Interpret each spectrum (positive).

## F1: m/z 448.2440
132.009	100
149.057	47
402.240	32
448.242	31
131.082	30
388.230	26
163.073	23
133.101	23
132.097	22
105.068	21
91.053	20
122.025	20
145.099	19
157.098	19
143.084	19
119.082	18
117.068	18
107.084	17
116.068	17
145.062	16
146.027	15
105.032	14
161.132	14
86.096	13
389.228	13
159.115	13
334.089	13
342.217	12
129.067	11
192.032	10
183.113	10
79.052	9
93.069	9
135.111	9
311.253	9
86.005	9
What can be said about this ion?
Mass differences fit CH2O2 to 402.240. Small ions: 86.096 C5H12N+. Formula candidates: C19H40NNaO7P+, score 0.37. Retention 359 s.

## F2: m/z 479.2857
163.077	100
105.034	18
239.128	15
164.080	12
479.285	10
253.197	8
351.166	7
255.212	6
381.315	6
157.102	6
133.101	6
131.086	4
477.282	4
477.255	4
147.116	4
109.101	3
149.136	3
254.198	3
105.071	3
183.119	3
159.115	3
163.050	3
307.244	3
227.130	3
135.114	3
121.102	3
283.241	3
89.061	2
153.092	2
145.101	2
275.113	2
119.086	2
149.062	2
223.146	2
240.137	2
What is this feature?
Ion formula probably C27H43O5S+. Another ion of the same compound would help confirm this. Estimated probability 0.68. Retention 270 s.
Fragment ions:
  381.315: C27H41O+
  351.166: C19H27O4S+
  239.128: C13H19O4+
  163.077: C10H11O2+
  157.102: C12H13+
  133.101: C10H13+
  131.086: C10H11+
  105.034: C7H5O+

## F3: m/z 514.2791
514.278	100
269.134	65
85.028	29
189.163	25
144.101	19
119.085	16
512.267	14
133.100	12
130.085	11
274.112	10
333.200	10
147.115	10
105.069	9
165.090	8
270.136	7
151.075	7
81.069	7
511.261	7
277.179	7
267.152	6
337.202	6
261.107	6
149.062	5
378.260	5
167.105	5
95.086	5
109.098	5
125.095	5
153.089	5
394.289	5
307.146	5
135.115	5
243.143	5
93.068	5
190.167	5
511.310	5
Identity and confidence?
Formula candidates: C22H45NO10P+, score 0.23. Retention 320 s.

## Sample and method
Organism: Homo sapiens
Instrument: maXis
Preparation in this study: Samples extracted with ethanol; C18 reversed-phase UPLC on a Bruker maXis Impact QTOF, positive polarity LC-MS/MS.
Method: C18 RP-UPLC maXis Impact positive mode
Material: feces
Clinical group: healthy late preterm infant
